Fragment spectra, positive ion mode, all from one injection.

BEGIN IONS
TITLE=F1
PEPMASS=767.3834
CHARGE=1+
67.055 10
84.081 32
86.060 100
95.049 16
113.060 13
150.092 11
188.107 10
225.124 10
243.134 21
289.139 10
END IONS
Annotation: Best ion formula, uncertain: C35H55N6O13+. A better scan would help confirm this. Retention time: 2.8 min.
Peaks: 225.124: C11H17N2O3+; 188.107: C12H14NO+; 150.092: C9H12NO+; 113.060: C6H9O2+; 95.049: C6H7O+; 86.060: C4H8NO+; 84.081: C5H10N+; 67.055: C5H7+

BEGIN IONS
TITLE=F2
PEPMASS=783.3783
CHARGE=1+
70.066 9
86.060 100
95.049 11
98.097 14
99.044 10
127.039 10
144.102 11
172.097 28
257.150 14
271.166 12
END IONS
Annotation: Best ion formula, uncertain: C35H55N6O14+. Retention time: 2.8 min.
Peaks: 172.097: C8H14NO3+; 144.102: C7H14NO2+; 127.039: C6H7O3+; 99.044: C5H7O2+; 98.097: C6H12N+; 95.049: C6H7O+; 86.060: C4H8NO+; 70.066: C4H8N+

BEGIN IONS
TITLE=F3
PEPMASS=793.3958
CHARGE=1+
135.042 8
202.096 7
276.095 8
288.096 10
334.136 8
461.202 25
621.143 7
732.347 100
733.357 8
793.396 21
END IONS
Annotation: C35H58N6NaO13+; most likely C35H58N6O13 as [M+Na]+. No structure assigned. Class: Carboxylic acids and derivatives. Another ion of the same compound would help confirm this. Retention time: 3.0 min.
Peaks: 793.396: C35H58N6NaO13+ precursor; 732.347: C33H51N5NaO12+ (loss of C2H7NO)

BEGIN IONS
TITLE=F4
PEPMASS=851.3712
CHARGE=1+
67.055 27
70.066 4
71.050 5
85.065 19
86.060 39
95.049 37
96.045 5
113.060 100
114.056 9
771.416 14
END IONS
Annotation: Low-mass fragments fit 114.056 C5H8NO2+, 86.060 C4H8NO+, 67.055 C5H7+. Formula: undetermined. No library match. Retention time: 3.0 min.

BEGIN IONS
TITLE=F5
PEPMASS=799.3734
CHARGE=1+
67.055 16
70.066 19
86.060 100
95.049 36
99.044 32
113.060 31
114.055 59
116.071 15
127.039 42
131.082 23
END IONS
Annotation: Low-mass fragments fit 116.071 C5H10NO2+, 114.055 C5H8NO2+, 86.060 C4H8NO+, 70.066 C4H8N+, 67.055 C5H7+. Formula: undetermined. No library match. Retention time: 3.0 min.

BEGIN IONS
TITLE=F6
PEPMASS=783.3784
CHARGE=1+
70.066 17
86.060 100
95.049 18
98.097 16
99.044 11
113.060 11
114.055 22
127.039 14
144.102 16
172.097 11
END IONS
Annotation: Best ion formula, uncertain: C35H55N6O14+. Retention time: 3.0 min.
Peaks: 172.097: C8H14NO3+; 144.102: C7H14NO2+; 127.039: C6H7O3+; 114.055: C5H8NO2+; 113.060: C6H9O2+; 99.044: C5H7O2+; 98.097: C6H12N+; 95.049: C6H7O+; 86.060: C4H8NO+; 70.066: C4H8N+

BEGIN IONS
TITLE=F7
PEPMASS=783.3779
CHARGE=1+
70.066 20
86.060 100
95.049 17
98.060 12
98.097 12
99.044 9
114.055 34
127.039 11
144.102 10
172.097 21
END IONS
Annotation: Best ion formula, uncertain: C35H55N6O14+. Retention time: 3.1 min.
Peaks: 172.097: C8H14NO3+; 144.102: C7H14NO2+; 127.039: C6H7O3+; 114.055: C5H8NO2+; 99.044: C5H7O2+; 98.097: C6H12N+; 98.060: C5H8NO+; 95.049: C6H7O+; 86.060: C4H8NO+; 70.066: C4H8N+

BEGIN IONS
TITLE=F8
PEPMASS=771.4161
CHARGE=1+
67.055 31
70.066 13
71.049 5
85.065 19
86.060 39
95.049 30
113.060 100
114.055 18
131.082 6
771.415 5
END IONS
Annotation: C35H59N6O13+; most likely C35H58N6O13 as [M+H]+. No structure assigned. Class: Carboxylic acids and derivatives. Retention time: 3.1 min.
Peaks: 771.415: C35H59N6O13+ precursor; 131.082: C5H11N2O2+; 114.055: C5H8NO2+; 113.060: C6H9O2+; 95.049: C6H7O+; 86.060: C4H8NO+; 85.065: C5H9O+; 71.049: C4H7O+; 70.066: C4H8N+; 67.055: C5H7+
Structure candidates for C35H58N6O13 [M+H]+, most likely first: CC(=CC(=O)N(O)CCCC1N=C(O)C(CCCN(O)C(=O)C=C(C)CCOC(=O)C(CCCN(O)C(=O)C=C(C)CCO)[N+](C)(C)[O-])N=C1O)CCO (in silico) 0.15; CC(=O)NC(CCCN(O)C(=O)C=C(C)CCO)C(=O)OCCC(C)CC(=O)N(O)CCCC1N=C(O)C(CCCN(O)C(=O)C=C(C)CCO)N=C1O (in silico) 0.03; other 0.82

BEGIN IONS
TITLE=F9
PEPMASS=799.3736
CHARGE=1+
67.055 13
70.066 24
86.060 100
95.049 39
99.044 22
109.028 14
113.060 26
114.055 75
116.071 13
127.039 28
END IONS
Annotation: Low-mass fragments fit 116.071 C5H10NO2+, 114.055 C5H8NO2+, 86.060 C4H8NO+, 70.066 C4H8N+, 67.055 C5H7+. Formula: undetermined. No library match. Retention time: 3.2 min.

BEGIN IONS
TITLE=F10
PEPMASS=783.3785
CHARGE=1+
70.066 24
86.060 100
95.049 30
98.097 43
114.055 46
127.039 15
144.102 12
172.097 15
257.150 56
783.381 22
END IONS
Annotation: Best ion formula, uncertain: C35H55N6O14+. Retention time: 3.2 min.
Peaks: 783.381: C35H55N6O14+ precursor; 172.097: C8H14NO3+; 144.102: C7H14NO2+; 127.039: C6H7O3+; 114.055: C5H8NO2+; 98.097: C6H12N+; 95.049: C6H7O+; 86.060: C4H8NO+; 70.066: C4H8N+

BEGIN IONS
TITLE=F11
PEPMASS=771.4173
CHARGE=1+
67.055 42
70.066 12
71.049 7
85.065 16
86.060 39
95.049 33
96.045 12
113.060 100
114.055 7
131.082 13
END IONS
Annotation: C35H59N6O13+; most likely C35H58N6O13 as [M+H]+. No structure assigned. Retention time: 3.2 min.
Peaks: 131.082: C5H11N2O2+; 114.055: C5H8NO2+; 113.060: C6H9O2+; 96.045: C5H6NO+; 95.049: C6H7O+; 86.060: C4H8NO+; 85.065: C5H9O+; 71.049: C4H7O+; 70.066: C4H8N+; 67.055: C5H7+
Structure candidates for C35H58N6O13 [M+H]+, most likely first: CC(=CC(=O)N(O)CCCC1N=C(O)C(CCCN(O)C(=O)C=C(C)CCOC(=O)C(CCCN(O)C(=O)C=C(C)CCO)[N+](C)(C)[O-])N=C1O)CCO (in silico) 0.15; CC(=O)NC(CCCN(O)C(=O)C=C(C)CCO)C(=O)OCCC(C)CC(=O)N(O)CCCC1N=C(O)C(CCCN(O)C(=O)C=C(C)CCO)N=C1O (in silico) 0.03; other 0.82

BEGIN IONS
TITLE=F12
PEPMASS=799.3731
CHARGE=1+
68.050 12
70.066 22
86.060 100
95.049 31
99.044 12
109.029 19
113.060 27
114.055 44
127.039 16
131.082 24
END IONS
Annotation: Low-mass fragments fit 114.055 C5H8NO2+, 86.060 C4H8NO+, 70.066 C4H8N+, 68.050 C4H6N+. Formula: undetermined. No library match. Retention time: 3.2 min.

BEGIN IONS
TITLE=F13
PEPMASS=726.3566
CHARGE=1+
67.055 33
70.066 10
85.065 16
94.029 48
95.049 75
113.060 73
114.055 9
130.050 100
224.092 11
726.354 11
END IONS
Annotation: Best ion formula, uncertain: C33H52N5O13+. Retention time: 3.3 min.
Peaks: 726.354: C33H52N5O13+ precursor; 130.050: C5H8NO3+; 114.055: C5H8NO2+; 113.060: C6H9O2+; 95.049: C6H7O+; 94.029: C5H4NO+; 85.065: C5H9O+; 70.066: C4H8N+; 67.055: C5H7+

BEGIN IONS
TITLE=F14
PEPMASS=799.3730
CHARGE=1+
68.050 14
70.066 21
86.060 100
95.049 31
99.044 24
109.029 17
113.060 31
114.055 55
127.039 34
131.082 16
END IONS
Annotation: Low-mass fragments fit 114.055 C5H8NO2+, 86.060 C4H8NO+, 70.066 C4H8N+, 68.050 C4H6N+. Formula: undetermined. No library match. Retention time: 3.3 min.

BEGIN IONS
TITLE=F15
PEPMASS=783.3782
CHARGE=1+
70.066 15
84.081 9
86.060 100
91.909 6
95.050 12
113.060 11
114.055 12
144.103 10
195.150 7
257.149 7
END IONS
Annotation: Best ion formula, uncertain: C35H55N6O14+. Retention time: 3.3 min.
Peaks: 195.150: C11H19N2O+; 144.103: C7H14NO2+; 114.055: C5H8NO2+; 113.060: C6H9O2+; 95.050: C6H7O+; 86.060: C4H8NO+; 84.081: C5H10N+; 70.066: C4H8N+

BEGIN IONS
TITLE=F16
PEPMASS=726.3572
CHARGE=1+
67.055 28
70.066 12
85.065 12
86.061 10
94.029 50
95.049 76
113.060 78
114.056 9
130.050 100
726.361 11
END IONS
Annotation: Best ion formula, uncertain: C33H52N5O13+. Retention time: 3.3 min.
Peaks: 726.361: C33H52N5O13+ precursor; 130.050: C5H8NO3+; 114.056: C5H8NO2+; 113.060: C6H9O2+; 95.049: C6H7O+; 94.029: C5H4NO+; 86.061: C4H8NO+; 85.065: C5H9O+; 70.066: C4H8N+; 67.055: C5H7+

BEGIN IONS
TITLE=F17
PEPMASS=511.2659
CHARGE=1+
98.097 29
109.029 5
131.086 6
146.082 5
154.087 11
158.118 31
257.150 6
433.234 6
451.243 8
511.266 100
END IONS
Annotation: Precursor loses C2H4O2 to 451.243. Low-mass fragments fit 131.086 C10H11+, 98.097 C6H12N+. Candidate ion formulas, none certain: C25H39N2O9+ 0.26. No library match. Retention time: 3.3 min.

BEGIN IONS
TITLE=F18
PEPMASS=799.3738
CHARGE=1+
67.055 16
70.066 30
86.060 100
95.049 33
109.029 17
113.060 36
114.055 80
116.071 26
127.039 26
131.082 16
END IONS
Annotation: Low-mass fragments fit 116.071 C5H10NO2+, 114.055 C5H8NO2+, 86.060 C4H8NO+, 70.066 C4H8N+, 67.055 C5H7+. Formula: undetermined. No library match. Retention time: 3.4 min.

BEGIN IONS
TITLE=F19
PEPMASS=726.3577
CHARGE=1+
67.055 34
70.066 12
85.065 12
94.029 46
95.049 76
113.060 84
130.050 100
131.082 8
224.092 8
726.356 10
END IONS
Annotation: Best ion formula, uncertain: C33H52N5O13+. Retention time: 3.4 min.
Peaks: 726.356: C33H52N5O13+ precursor; 131.082: C5H11N2O2+; 130.050: C5H8NO3+; 113.060: C6H9O2+; 95.049: C6H7O+; 94.029: C5H4NO+; 85.065: C5H9O+; 70.066: C4H8N+; 67.055: C5H7+

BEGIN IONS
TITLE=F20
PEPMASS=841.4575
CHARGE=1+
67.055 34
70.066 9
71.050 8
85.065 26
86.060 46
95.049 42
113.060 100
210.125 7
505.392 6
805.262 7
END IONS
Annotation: Low-mass fragments fit 86.060 C4H8NO+, 70.066 C4H8N+, 67.055 C5H7+. Formula: undetermined. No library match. Retention time: 3.4 min.

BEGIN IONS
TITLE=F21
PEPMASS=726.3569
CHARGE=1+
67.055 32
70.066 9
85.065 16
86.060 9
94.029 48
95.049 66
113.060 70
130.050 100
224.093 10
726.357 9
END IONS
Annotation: Best ion formula, uncertain: C33H52N5O13+. Retention time: 3.4 min.
Peaks: 726.357: C33H52N5O13+ precursor; 130.050: C5H8NO3+; 113.060: C6H9O2+; 95.049: C6H7O+; 94.029: C5H4NO+; 86.060: C4H8NO+; 85.065: C5H9O+; 70.066: C4H8N+; 67.055: C5H7+

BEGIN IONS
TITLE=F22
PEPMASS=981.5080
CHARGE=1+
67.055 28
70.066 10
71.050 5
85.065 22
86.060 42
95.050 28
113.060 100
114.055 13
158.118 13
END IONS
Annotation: Low-mass fragments fit 114.055 C5H8NO2+, 86.060 C4H8NO+, 70.066 C4H8N+, 67.055 C5H7+. Formula: undetermined. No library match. Retention time: 3.5 min.

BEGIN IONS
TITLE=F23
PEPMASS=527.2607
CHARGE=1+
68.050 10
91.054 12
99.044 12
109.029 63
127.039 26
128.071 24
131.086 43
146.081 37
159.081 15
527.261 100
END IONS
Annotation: Low-mass fragments fit 131.086 C10H11+, 91.054 C7H7+, 68.050 C4H6N+. Formula: undetermined. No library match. Retention time: 3.5 min.

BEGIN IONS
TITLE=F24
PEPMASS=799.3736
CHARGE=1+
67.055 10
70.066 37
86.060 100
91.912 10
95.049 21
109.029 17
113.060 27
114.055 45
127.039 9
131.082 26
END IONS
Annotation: Low-mass fragments fit 114.055 C5H8NO2+, 86.060 C4H8NO+, 70.066 C4H8N+, 67.055 C5H7+. Formula: undetermined. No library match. Retention time: 3.5 min.

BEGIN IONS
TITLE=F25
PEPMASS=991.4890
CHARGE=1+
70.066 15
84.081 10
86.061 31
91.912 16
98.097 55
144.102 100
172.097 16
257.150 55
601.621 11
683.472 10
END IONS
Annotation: Low-mass fragments fit 98.097 C6H12N+, 86.061 C4H8NO+, 84.081 C5H10N+, 70.066 C4H8N+. Formula: undetermined. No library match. Retention time: 3.5 min.

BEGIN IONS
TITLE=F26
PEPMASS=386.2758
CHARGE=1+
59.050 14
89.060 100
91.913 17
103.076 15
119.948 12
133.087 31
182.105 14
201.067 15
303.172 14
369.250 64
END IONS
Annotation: C17H40NO8+; most likely C17H36O8 as [M+NH4]+. No structure assigned. Class: Organooxygen compounds. A better scan would help confirm this. Retention time: 3.5 min.
Peaks: 369.250: C17H37O8+ (loss of NH3); 133.087: C6H13O3+; 103.076: C5H11O2+; 89.060: C4H9O2+; 59.050: C3H7O+

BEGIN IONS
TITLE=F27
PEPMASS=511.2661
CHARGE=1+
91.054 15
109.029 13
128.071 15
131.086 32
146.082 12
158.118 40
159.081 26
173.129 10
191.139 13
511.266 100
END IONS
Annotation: Low-mass fragments fit 131.086 C10H11+, 91.054 C7H7+. Formula: undetermined. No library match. Retention time: 3.5 min.

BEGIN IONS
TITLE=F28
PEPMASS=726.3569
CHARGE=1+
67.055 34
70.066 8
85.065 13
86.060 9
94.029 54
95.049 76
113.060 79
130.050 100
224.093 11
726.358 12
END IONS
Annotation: Best ion formula, uncertain: C33H52N5O13+. Retention time: 3.6 min.
Peaks: 726.358: C33H52N5O13+ precursor; 130.050: C5H8NO3+; 113.060: C6H9O2+; 95.049: C6H7O+; 94.029: C5H4NO+; 86.060: C4H8NO+; 85.065: C5H9O+; 70.066: C4H8N+; 67.055: C5H7+

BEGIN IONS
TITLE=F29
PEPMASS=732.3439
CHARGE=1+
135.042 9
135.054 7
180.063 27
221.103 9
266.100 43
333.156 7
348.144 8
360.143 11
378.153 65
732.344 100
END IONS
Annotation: Best ion formula, uncertain: C33H51N5NaO12+. Another ion of the same compound would help confirm this. Retention time: 3.6 min.
Peaks: 732.344: C33H51N5NaO12+ precursor; 180.063: C7H11NNaO3+; 135.042: C6H8NaO2+

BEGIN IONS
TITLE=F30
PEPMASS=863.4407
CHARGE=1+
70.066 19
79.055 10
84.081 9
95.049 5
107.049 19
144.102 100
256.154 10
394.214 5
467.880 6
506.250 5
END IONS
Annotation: Low-mass fragments fit 84.081 C5H10N+, 79.055 C6H7+, 70.066 C4H8N+. Formula: undetermined. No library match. Retention time: 3.7 min.

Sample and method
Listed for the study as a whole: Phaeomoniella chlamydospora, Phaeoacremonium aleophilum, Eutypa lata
Acquired on: Q Exactive
Sample metadata: material: fungal culture extract
Title: Fungal Siderophores
